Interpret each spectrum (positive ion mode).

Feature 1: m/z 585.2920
over 20%: m/z 166.0500 [C8H8NO3+], 295.1636 [C15H23N2O4+]
5 to 20%: m/z 116.0699 [C5H10NO2+], 120.0808 [C8H10N+], 122.0587, 138.0526, 167.0532, 213.1226 [C10H17N2O3+], 251.1408, 585.2941 [C30H41N4O8+ precursor]
up to 5%: m/z 120.0469, 263.1389 [C14H19N2O3+], 277.1596 [C20H21O+], 541.2579
Best ion formula, uncertain: C30H41N4O8+. Another ion of the same compound would help confirm this. (p = 0.73). Retention 4.0 min.

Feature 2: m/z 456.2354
over 20%: m/z 184.0727 [C5H15NO4P+]
5 to 20%: m/z 86.0973 [C5H12N+], 104.1091, 120.0821, 125.0011, 147.0450, 163.0401, 185.0728, 199.1371, 202.0537
up to 5%: m/z 84.0791, 162.0583, 226.0335 [C9H8NO6+], 229.1494
Best ion formula, uncertain: C19H39NO9P+. Likely class: Glycerophospholipids. (p = 0.59). Retention 4.0 min.
Chance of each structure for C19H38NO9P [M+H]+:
- CCCCCC(=O)OC(COC(=O)CCCCO)COP(=O)([O-])OCC[N+](C)(C)C (in silico), p=0.11
- none of these, p=0.89

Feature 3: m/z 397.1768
over 20%: m/z 119.0468, 147.0442 [C9H7O2+], 163.0400
5 to 20%: m/z 91.0578, 119.0823 [C4H11N2O2+], 120.0593, 120.0830, 121.1001, 135.0419, 145.0279 [C9H5O2+], 148.0483, 164.0388, 218.1189, 234.1156 [C16H14N2+•]
Likely formula C22H24N2O5 ([M+H]+, ion C22H25N2O5+). (p = 0.80). Retention 4.1 min.
Chance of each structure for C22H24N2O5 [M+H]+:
- O=C(C=Cc1ccc(O)cc1)NCCCCNC(=O)C=Cc1ccc(O)c(O)c1, p=0.34
- none of these, p=0.66

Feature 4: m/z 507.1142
over 20%: m/z 331.0803 [C17H15O7+], 332.0860
5 to 20%: m/z 112.1160, 120.0843, 136.0751, 164.1049, 175.0365, 177.0524, 209.1405, 213.1195, 214.1577, 228.0477, 253.1379, 315.0500 [C16H11O7+]
Likely formula C23H22O13 ([M+H]+, ion C23H23O13+). Likely class: Flavonoids. (p = 0.78). Retention 4.0 min.
Chance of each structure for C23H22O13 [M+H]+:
- 7-GlcA tricin, COc1cc(-c2cc(=O)c3c(O)cc(OC4OC(C(=O)O)C(O)C(O)C4O)cc3o2)cc(OC)c1O, p=0.10
- none of these, p=0.90

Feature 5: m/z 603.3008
over 20%: m/z 116.0720, 120.0803 [C8H10N+], 165.0922, 182.0833 [C12H10N2+•], 200.0935 [C12H12N2O+•], 263.1378 [C14H19N2O3+], 295.1658 [C15H23N2O4+], 313.1790 [C20H25O3+], 323.1602 [C16H23N2O5+]
5 to 20%: m/z 162.0503 [C4H8N3O4+], 177.0566 [C13H7N+•], 190.0502 [C10H8NO3+], 210.0805, 296.1647 [C19H22NO2+]
Best ion formula, uncertain: C30H43N4O9+. (p = 0.69). Retention 4.1 min.

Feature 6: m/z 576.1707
over 20%: m/z 158.0816 [C7H12NO3+], 162.0545 [C9H8NO2+], 175.0385 [C10H7O3+], 190.0503 [C10H8NO3+], 207.0649 [C11H11O4+]
5 to 20%: m/z 116.0715 [C5H10NO2+], 163.0607, 172.0936, 177.0581 [C13H7N+•], 208.0655, 263.1420 [C19H19O+], 333.1427 [C14H23NO8+•], 351.1106 [C20H17NO5+•], 351.1611 [C25H21NO+•]
Best ion formula, uncertain: C27H30NO13+. (p = 0.78). Retention 4.1 min.

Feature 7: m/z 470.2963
over 20%: m/z 116.0712 [C5H10NO2+], 129.0632, 147.0460, 169.1360, 196.1472, 197.1280 [C10H17N2O2+], 214.1564, 224.1362, 242.1526
5 to 20%: m/z 156.0782, 177.0525 [C8H7N3O2+•], 198.1342, 215.1607, 220.0937
Best ion formula, uncertain: C22H40N5O6+. (p = 0.69). Retention 4.0 min.
Chance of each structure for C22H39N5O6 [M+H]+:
- Gln-Leu-Leu-Pro, CC(C)CC(NC(=O)C(N)CCC(N)=O)C(=O)NC(CC(C)C)C(=O)N1CCCC1C(=O)O, p=0.17
- none of these, p=0.83

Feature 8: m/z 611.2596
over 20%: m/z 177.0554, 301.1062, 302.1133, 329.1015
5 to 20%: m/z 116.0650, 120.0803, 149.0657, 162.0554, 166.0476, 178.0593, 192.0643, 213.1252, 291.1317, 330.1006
Low-mass fragments fit 120.0803 C8H10N+. Retention 4.0 min.

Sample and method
Organism or sample type: Mus musculus
MS platform: maXis
Preparation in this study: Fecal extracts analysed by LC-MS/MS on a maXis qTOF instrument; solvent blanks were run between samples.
Material: feces
Time: 48 hours
Treatment: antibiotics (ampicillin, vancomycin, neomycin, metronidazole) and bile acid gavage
Method: maXis qTOF, LC-MS/MS
Dataset: Antibiotic Mice Gavage Fecal Longitudinal Study
MassIVE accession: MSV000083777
